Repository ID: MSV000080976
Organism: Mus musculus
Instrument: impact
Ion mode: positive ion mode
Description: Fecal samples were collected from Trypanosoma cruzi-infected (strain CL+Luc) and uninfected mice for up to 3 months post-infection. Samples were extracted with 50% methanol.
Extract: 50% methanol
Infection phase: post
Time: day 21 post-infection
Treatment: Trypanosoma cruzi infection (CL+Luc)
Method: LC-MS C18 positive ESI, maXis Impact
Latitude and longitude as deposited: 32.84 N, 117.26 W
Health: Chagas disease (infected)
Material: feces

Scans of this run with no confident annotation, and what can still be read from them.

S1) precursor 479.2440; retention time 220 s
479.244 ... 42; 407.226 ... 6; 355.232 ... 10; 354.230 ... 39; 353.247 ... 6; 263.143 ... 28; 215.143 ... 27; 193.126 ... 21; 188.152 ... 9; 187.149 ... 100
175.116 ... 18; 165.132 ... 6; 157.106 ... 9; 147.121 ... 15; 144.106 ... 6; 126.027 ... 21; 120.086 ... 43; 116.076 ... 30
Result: Tentative formulas, best first: C21H39N2O8S+ (82% of fragment height).

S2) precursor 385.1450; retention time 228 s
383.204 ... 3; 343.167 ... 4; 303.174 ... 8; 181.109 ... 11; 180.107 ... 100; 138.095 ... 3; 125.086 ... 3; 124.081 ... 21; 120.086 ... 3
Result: Tentative formulas, best first: C17H25N2O6S+ (56% of fragment height).

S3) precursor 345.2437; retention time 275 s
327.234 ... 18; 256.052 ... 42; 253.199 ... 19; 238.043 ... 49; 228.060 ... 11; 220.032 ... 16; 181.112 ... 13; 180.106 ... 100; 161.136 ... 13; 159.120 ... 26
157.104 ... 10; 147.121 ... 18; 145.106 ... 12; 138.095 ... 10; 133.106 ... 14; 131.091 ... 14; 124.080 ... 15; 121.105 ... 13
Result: Tentative composition C22H33O3+. Much of the strong signal is not assigned to this ion.

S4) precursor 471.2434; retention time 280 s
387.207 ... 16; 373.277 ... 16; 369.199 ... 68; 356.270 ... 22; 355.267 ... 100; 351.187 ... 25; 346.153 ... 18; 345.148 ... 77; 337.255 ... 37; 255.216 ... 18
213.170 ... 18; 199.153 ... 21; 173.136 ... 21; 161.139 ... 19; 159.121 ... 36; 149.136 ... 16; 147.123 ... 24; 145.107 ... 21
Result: Tentative composition C24H39O7S+. Likely class: Steroids and steroid derivatives. Estimated probability 0.56.
Assigned peaks: 373.277 C24H37O3+; 369.199 C16H33O7S+; 355.267 C21H39O2S+; 351.187 C16H31O6S+; 337.255 C21H37OS+; 255.216 C16H31S+; 213.170 C13H25S+; 199.153 C12H23S+; 173.136 C10H21S+; 159.121 C9H19S+

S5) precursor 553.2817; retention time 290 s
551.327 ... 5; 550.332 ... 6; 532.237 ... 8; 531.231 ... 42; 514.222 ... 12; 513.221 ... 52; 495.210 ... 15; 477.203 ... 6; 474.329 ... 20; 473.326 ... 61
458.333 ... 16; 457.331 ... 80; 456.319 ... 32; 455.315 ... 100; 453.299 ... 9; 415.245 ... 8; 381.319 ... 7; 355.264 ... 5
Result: Tentative composition C27H46NaO8S+. Likely class: Steroids and steroid derivatives. Estimated probability 0.85.
Assigned peaks: 473.326 C27H46NaO5+; 457.331 C27H46NaO4+; 455.315 C27H44NaO4+; 415.245 C23H36NaO5+

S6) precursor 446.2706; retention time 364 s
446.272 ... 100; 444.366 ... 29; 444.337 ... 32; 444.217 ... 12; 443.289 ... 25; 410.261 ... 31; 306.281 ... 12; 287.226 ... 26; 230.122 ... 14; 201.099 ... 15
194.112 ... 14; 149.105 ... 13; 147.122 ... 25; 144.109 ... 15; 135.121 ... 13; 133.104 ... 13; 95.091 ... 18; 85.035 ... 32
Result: No annotation.
